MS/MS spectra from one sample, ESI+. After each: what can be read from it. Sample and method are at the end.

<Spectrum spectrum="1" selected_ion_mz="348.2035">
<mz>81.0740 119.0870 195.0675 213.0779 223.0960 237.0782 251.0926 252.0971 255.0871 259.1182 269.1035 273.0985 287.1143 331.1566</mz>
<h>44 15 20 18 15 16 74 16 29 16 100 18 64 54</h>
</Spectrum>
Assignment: Likely metal adduct ion. RT = 309 s

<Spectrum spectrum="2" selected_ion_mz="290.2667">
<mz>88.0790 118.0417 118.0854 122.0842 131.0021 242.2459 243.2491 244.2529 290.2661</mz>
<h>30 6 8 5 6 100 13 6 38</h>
<ann>"" "" "C5H12NO2+ (C11H24O lost)" "" "" "C15H32NO+ (CH4O2 lost)" "" "" "C16H36NO3+ precursor"</ann>
</Spectrum>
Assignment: Ion formula probably C16H36NO3+. This scan alone may not settle the call. RT = 359 s

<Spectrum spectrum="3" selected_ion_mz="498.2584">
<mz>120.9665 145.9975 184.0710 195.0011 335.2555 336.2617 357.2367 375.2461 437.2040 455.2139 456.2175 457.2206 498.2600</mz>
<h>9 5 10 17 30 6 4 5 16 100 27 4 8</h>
<ann>"" "C2H6NNaO3P+" "" "" "" "" "C21H34NaO3+ (C2H8NO4P lost)" "" "C21H35NaO6P+ (C2H7NO lost)" "C21H37NaO7P+ (C2H5N lost)" "" "" "C23H42NNaO7P+ precursor"</ann>
</Spectrum>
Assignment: Tentatively the lipid LPE 18:3 (C23H42NO7P, [M+Na]+). RT = 395 s

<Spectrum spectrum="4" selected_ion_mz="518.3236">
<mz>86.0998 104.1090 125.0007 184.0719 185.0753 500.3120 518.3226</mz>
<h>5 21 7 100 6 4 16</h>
<ann>"" "" "C2H6O4P+" "C5H15NO4P+" "" "C26H47NO6P+ (H2O lost)" "C26H49NO7P+ precursor"</ann>
</Spectrum>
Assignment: C26H49NO7P+; most likely C26H48NO7P as [M+H]+. No structure assigned. RT = 397 s

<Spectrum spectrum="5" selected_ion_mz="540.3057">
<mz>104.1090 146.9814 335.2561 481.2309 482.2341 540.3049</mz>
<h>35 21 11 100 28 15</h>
<ann>"" "C2H5NaO4P+" "" "C23H39NaO7P+ (C3H9N lost)" "" "C26H48NNaO7P+ precursor"</ann>
</Spectrum>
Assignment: C26H48NNaO7P+; most likely C26H48NO7P as [M+Na]+. No structure assigned. Likely class: Glycerophospholipids. RT = 397 s

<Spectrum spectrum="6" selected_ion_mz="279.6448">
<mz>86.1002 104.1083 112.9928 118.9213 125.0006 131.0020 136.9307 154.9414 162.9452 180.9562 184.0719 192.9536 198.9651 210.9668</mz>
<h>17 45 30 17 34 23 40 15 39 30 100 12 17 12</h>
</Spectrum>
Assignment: Likely inorganic or metal-containing ion. This scan alone may not settle the call. RT = 415 s

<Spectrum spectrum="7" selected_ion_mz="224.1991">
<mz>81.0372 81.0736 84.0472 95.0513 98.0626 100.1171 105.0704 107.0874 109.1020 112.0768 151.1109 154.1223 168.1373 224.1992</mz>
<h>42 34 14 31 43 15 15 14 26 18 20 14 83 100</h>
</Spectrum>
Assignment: Ion formula probably C14H26NO+. This scan alone may not settle the call. RT = 419 s

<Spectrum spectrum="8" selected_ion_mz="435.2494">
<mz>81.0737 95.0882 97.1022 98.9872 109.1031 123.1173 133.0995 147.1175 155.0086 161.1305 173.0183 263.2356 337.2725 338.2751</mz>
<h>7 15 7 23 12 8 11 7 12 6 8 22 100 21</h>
<ann>"" "" "C7H13+" "" "C8H13+" "C9H15+" "C10H13+" "C11H15+" "C3H8O5P+" "" "" "C18H31O+ (C3H9O6P lost)" "C21H37O3+ (H3PO4 lost)" ""</ann>
</Spectrum>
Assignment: Tentatively the lipid LPA 18:2 (C21H39O7P, [M+H]+). RT = 433 s

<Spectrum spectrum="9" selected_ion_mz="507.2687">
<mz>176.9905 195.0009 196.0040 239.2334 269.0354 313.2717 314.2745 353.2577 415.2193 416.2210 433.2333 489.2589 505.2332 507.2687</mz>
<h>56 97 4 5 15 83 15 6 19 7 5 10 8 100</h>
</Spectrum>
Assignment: The ion is C22H45NaO9P+. RT = 436 s

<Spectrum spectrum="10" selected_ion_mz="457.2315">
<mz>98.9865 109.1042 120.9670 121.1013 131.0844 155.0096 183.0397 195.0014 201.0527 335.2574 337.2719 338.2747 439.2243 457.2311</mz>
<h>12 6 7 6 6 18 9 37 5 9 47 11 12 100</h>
<ann>"" "" "C2H2O4P+" "C9H13+" "" "" "" "" "" "C19H36NaO3+ (C2H3O4P lost)" "C19H38NaO3+ (C2HO4P lost)" "" "C21H37NaO6P+ (H2O lost)" "C21H39NaO7P+ precursor"</ann>
</Spectrum>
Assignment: Likely the lipid LPA 18:2 (C21H39O7P, [M+Na]+). RT = 438 s

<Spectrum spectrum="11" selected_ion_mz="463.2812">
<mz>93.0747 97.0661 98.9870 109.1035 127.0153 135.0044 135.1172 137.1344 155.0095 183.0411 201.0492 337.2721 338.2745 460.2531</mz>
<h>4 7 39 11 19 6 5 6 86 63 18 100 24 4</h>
<ann>"" "C6H9O+" "" "" "C2H8O4P+" "" "C10H15+" "C10H17+" "C3H8O5P+" "C5H12O5P+" "" "C21H37O3+ (C2H7O4P lost)" "" ""</ann>
</Spectrum>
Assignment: [M+H]+ of C23H43O7P; a weak lead is CCCCCC=CCC=CCCCCCCCC(=O)OCC(O)COP(=O)(O)OCC or something close to it. Likely class: Glycerophospholipids. RT = 464 s.
Structure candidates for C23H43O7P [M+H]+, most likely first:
- CCCCCC=CCC=CCCCCCCCC(=O)OCC(O)COP(=O)(O)OCC (0.41)
- CCCCCC=CCC=CCCCCCCCC(=O)OC(CO)COP(=O)(O)OCC (in silico) (0.05)
- other (0.54)

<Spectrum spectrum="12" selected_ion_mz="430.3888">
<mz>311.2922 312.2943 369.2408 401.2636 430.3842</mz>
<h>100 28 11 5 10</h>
<ann>"C20H39O2+ (C5H13NO2 lost)" "" "" "" "C25H52NO4+ precursor"</ann>
</Spectrum>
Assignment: [M]+ of C25H52NO4; a weak lead is bis(2-hydroxyethyl)-methyl-(2-octadecanoyloxyethyl)azanium, CCCCCCCCCCCCCCCCCC(=O)OCC[N+](C)(CCO)CCO or something close to it. RT = 495 s.
Structure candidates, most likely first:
- bis(2-hydroxyethyl)-methyl-(2-octadecanoyloxyethyl)azanium, CCCCCCCCCCCCCCCCCC(=O)OCC[N+](C)(CCO)CCO as [M]+ (0.61)
- 2-(2-prop-2-enoxyethoxy)ethyl octadecanoate, C=CCOCCOCCOC(=O)CCCCCCCCCCCCCCCCC as [M+NH4]+ (0.04)
- 2-[2-[2-(methylamino)ethoxy]ethoxy]ethyl octadecanoate, CCCCCCCCCCCCCCCCCC(=O)OCCOCCOCCNC as [M+H]+ (0.03)
- other (0.32)

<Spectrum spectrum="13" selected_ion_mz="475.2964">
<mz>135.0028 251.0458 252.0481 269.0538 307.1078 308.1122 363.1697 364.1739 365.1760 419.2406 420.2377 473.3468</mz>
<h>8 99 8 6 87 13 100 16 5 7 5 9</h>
<ann>"" "C12H12O4P+" "" "" "C16H20O4P+ (C12H24 lost)" "" "C20H28O4P+ (C8H16 lost)" "" "" "" "" ""</ann>
</Spectrum>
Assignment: C28H44O4P+; most likely C28H43O4P as [M+H]+. No structure assigned. Likely class: Organic phosphoric acids and derivatives. RT = 512 s.
Structure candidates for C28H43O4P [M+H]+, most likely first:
- bis(2,4-ditert-butylphenyl) hydrogen phosphate, CC(C)(C)c1ccc(OP(=O)(O)Oc2ccc(C(C)(C)C)cc2C(C)(C)C)c(C(C)(C)C)c1 (0.30)
- bis(2,6-ditert-butylphenyl) hydrogen phosphate, CC(C)(C)c1cccc(C(C)(C)C)c1OP(=O)(O)Oc1c(C(C)(C)C)cccc1C(C)(C)C (0.07)
- CC(C)(C)CC(C)(C)c1ccc(OP(=O)(O)Oc2ccc(C(C)(C)CC(C)(C)C)cc2)cc1 (0.04)
- bis(3,5-ditert-butylphenyl) hydrogen phosphate, CC(C)(C)c1cc(OP(=O)(O)Oc2cc(C(C)(C)C)cc(C(C)(C)C)c2)cc(C(C)(C)C)c1 (0.03)
- other (0.56)

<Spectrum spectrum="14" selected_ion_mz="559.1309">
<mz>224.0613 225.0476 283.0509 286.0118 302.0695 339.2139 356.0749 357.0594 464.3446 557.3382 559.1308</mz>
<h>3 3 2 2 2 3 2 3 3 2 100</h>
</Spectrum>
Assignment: Likely siloxane background ion. This scan alone may not settle the call. RT = 547 s

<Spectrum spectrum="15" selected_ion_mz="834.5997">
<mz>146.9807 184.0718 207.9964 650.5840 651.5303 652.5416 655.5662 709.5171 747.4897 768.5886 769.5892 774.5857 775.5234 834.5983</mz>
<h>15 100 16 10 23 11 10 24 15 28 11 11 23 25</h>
<ann>"" "C5H15NO4P+" "" "" "" "" "C43H75O4+ (C5H10NO4P lost)" "C41H74O7P+ (C7H11NO lost)" "C43H72O8P+ (C5H13N lost)" "C44H83NO7P+ (C4H2O lost)" "" "" "C45H76O8P+ (C3H9N lost)" "C48H85NO8P+ precursor"</ann>
</Spectrum>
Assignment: Likely the lipid PC 40:6 (C48H84NO8P, [M+H]+). RT = 553 s

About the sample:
Source given for the study: food metagenome
Acquired on: maXis
Material: food and beverage
Method: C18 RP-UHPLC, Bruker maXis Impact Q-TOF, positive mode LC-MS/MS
Extract: ethanol
Dataset: Global Foodomics dataset 3500
